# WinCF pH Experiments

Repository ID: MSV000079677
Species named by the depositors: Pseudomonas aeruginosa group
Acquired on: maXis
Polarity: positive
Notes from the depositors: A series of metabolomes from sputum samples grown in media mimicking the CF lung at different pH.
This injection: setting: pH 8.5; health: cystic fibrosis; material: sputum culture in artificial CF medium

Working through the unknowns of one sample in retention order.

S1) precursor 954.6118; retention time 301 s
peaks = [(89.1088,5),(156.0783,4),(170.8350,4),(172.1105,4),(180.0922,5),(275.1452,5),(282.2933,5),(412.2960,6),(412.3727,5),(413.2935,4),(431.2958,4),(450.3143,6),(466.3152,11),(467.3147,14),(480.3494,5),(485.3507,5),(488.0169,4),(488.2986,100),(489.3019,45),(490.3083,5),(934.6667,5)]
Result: Ion formula C52H86N2NaO12+; adduct and structure open. What was isolated is the M+1 isotope of that ion. (p = 0.98)

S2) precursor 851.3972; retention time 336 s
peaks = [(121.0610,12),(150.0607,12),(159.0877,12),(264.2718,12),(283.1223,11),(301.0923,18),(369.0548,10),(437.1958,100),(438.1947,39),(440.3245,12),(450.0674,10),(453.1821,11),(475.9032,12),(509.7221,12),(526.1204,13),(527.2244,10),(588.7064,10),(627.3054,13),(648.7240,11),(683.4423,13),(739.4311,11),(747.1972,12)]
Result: Ion formula probably C48H60NaO12+. This scan alone may not settle the call. (p = 0.77).
Annotated peaks: 627.3054 C40H44NaO5+ | 526.1204 C28H23NaO9+• | 440.3245 C27H45NaO3+• | 301.0923 C13H17O8+

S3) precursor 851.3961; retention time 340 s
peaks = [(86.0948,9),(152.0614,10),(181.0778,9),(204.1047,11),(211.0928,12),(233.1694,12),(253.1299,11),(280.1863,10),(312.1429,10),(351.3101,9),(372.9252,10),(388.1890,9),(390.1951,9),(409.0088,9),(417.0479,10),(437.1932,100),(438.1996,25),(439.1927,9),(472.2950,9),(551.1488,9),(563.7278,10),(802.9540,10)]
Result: Ion formula probably C48H60NaO12+. This scan alone may not settle the call. (p = 0.73).
Annotated peaks: 551.1488 C27H28NaO11+ | 211.0928 C9H16NaO4+

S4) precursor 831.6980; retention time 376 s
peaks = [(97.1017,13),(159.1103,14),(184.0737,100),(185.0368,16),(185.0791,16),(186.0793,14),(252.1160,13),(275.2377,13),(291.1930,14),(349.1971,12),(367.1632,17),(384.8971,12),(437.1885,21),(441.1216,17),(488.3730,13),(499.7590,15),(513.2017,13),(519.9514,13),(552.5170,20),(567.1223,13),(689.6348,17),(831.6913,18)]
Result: Ion formula probably C47H96N2O7P+. This scan alone may not settle the call.

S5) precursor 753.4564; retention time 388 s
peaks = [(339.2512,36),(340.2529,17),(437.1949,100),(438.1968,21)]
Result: Ion formula probably C42H66NaO10+. (p = 0.62).
Annotated peaks: 437.1949 C24H30NaO6+

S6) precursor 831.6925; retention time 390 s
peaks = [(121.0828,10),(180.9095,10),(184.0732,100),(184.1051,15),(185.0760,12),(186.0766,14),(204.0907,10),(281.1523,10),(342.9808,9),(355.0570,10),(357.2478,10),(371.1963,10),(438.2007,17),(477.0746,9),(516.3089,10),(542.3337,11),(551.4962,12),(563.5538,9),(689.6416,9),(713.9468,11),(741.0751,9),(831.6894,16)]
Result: Ion formula probably C47H96N2O7P+.
Annotated peaks: 831.6894 precursor | 184.0732 C5H15NO4P+

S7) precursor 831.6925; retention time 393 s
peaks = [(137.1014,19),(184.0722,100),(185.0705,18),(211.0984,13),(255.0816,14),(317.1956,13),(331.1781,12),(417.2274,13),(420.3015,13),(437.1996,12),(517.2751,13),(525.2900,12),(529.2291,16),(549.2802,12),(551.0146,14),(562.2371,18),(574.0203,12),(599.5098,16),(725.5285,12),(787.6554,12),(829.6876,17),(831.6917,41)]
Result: Ion formula probably C47H96N2O7P+. This scan alone may not settle the call.

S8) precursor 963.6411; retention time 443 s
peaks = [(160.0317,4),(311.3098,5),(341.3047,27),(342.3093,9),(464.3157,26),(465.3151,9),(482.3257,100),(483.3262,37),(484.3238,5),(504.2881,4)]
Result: Ion formula probably C46H97N2O14P2+. This scan alone may not settle the call. (p = 0.82).
Annotated peaks: 341.3047 C21H41O3+

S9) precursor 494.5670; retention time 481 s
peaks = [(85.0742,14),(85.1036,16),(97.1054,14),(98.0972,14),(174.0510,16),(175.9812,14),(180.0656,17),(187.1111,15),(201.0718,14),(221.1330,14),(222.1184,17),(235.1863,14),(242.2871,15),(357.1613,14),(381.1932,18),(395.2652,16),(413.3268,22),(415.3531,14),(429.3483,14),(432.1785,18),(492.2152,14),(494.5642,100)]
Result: Ion formula probably C34H72N+. This scan alone may not settle the call. Some main peaks are unassigned, so the spectrum may be mixed.

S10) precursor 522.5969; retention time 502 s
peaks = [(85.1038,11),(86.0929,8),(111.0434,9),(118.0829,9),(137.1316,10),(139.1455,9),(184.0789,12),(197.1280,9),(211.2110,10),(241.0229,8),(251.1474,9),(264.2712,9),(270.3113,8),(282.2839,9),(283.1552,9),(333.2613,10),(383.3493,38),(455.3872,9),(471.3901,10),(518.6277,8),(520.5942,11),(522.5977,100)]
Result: Ion formula probably C36H76N+.

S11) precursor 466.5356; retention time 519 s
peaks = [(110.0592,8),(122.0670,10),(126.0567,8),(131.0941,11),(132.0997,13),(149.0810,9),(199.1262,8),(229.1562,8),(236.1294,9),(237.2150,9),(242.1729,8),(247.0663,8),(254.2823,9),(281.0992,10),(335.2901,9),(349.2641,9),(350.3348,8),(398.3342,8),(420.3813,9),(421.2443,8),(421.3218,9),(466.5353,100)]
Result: Ion formula probably C32H68N+. This scan alone may not settle the call.

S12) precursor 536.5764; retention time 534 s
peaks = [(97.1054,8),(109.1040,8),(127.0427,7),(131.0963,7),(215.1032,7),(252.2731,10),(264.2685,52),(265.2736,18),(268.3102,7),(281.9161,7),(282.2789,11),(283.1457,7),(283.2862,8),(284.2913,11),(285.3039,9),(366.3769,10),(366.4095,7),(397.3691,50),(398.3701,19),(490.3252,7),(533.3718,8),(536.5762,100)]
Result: Ion formula probably C36H74NO+.

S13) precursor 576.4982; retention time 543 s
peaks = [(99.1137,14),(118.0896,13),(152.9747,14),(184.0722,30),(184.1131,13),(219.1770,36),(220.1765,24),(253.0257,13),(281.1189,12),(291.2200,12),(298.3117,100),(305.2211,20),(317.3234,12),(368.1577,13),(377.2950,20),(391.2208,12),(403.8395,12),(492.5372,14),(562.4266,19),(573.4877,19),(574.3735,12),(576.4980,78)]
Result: Ion formula probably C36H66NO4+. Some main peaks are unassigned, so the spectrum may be mixed.

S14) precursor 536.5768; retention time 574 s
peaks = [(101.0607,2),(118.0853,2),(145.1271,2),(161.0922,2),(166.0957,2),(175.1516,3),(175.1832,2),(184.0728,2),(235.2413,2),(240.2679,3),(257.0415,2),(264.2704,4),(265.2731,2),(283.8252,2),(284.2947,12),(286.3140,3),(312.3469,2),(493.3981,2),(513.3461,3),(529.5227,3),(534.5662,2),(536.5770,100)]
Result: Ion formula probably C36H74NO+.

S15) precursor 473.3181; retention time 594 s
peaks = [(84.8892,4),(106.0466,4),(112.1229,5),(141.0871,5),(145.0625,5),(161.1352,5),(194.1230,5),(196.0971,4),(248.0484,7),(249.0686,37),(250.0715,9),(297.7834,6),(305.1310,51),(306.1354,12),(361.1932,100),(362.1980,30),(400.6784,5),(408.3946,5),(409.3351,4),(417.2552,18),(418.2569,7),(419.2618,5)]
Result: C29H46O3P+; most likely C29H45O3P as [M+H]+. No structure assigned. Class: Benzene and substituted derivatives. (p = 0.90).
Annotated peaks: 417.2552 C25H38O3P+ (C4H8 lost) | 361.1932 C21H30O3P+ (C8H16 lost) | 305.1310 C17H22O3P+ (C12H24 lost)
Structure candidates for C29H45O3P [M+H]+, most likely first: CC(C)(C)c1ccc(OP(C)(=O)Oc2ccc(C(C)(C)C)cc2C(C)(C)C)c(C(C)(C)C)c1 0.25 | bis(2,4-ditert-butylphenyl) methyl phosphite, COP(Oc1ccc(C(C)(C)C)cc1C(C)(C)C)Oc1ccc(C(C)(C)C)cc1C(C)(C)C 0.14 | Cc1cc(C(C)(C)C)c(OP(O)Oc2ccc(C(C)(C)C)cc2C(C)(C)C)c(C(C)(C)C)c1 0.11 | something else 0.50

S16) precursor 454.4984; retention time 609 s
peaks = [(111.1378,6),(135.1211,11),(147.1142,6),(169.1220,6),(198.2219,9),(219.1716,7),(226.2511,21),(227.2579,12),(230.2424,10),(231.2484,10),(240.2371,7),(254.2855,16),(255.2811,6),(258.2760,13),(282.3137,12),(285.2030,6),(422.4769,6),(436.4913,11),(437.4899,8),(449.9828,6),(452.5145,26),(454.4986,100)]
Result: Ion formula probably C30H64NO+.

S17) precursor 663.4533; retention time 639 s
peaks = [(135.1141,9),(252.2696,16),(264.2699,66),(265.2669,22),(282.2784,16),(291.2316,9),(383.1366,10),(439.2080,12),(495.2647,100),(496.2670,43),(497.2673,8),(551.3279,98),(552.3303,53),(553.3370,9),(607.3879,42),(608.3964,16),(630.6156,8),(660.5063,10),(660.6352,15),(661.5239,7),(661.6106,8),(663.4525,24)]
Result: Tentatively Tris(2,4-di-tert-butylphenyl)phosphate, CC(C)(C)c1ccc(OP(=O)(Oc2ccc(C(C)(C)C)cc2C(C)(C)C)Oc2ccc(C(C)(C)C)cc2C(C)(C)C)c(C(C)(C)C)c1 (C42H63O4P, [M+H]+). Class: Organic phosphoric acids and derivatives. (p = 0.54).
Annotated peaks: 663.4525 precursor | 608.3964 C38H57O4P+• | 607.3879 C38H56O4P+ (C4H8 lost) | 551.3279 C34H48O4P+ (C8H16 lost) | 495.2647 C30H40O4P+ (C12H24 lost)
Structure candidates for C42H63O4P [M+H]+, most likely first: Tris(2,4-di-tert-butylphenyl)phosphate, CC(C)(C)c1ccc(OP(=O)(Oc2ccc(C(C)(C)C)cc2C(C)(C)C)Oc2ccc(C(C)(C)C)cc2C(C)(C)C)c(C(C)(C)C)c1 0.54 | tris(2,6-ditert-butylphenyl) phosphate, CC(C)(C)c1cccc(C(C)(C)C)c1OP(=O)(Oc1c(C(C)(C)C)cccc1C(C)(C)C)Oc1c(C(C)(C)C)cccc1C(C)(C)C 0.06 | tris(2,5-ditert-butylphenyl) phosphate, CC(C)(C)c1ccc(C(C)(C)C)c(OP(=O)(Oc2cc(C(C)(C)C)ccc2C(C)(C)C)Oc2cc(C(C)(C)C)ccc2C(C)(C)C)c1 0.04 | something else 0.36

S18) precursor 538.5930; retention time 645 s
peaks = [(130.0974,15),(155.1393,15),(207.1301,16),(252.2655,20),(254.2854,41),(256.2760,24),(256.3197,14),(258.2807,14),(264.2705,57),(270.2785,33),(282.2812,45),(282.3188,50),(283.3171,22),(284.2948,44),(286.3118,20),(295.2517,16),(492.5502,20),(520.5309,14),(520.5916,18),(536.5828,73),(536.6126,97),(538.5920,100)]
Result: Ion formula probably C36H76NO+. This scan alone may not settle the call. Some main peaks are unassigned, so the spectrum may be mixed.

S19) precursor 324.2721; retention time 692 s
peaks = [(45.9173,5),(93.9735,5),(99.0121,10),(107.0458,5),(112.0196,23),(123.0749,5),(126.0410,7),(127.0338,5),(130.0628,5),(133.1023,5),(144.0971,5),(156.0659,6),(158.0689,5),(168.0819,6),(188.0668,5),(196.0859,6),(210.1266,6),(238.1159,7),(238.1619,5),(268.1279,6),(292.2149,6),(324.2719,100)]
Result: No confident match or formula.

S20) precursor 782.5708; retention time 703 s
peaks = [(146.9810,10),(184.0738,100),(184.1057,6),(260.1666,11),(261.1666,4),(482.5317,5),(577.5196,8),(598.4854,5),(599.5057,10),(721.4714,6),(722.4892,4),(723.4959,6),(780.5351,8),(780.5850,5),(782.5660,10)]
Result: C44H81NO8P+; most likely C44H80NO8P as [M+H]+. No structure assigned. Class: Glycerophospholipids. (p = 0.74).
Annotated peaks: 782.5660 precursor | 723.4959 C41H72O8P+ (C3H9N lost) | 598.4854 C38H64NO4+ (C6H17O4P lost) | 577.5196 C37H69O4+ | 482.5317 C32H68NO+ | 184.0738 C5H15NO4P+

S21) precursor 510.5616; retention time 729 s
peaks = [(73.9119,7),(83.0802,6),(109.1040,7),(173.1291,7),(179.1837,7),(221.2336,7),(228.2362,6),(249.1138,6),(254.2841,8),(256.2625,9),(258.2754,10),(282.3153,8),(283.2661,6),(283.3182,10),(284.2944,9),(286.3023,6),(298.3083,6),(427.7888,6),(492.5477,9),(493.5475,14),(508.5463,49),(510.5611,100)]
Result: Ion formula probably C34H72NO+.

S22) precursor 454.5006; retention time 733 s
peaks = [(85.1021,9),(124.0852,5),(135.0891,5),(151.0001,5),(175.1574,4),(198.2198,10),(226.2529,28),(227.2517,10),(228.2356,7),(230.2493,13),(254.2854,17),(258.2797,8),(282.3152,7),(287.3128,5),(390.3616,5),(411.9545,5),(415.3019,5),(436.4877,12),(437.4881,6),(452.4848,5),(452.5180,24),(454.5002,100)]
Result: Ion formula probably C30H64NO+. This scan alone may not settle the call.
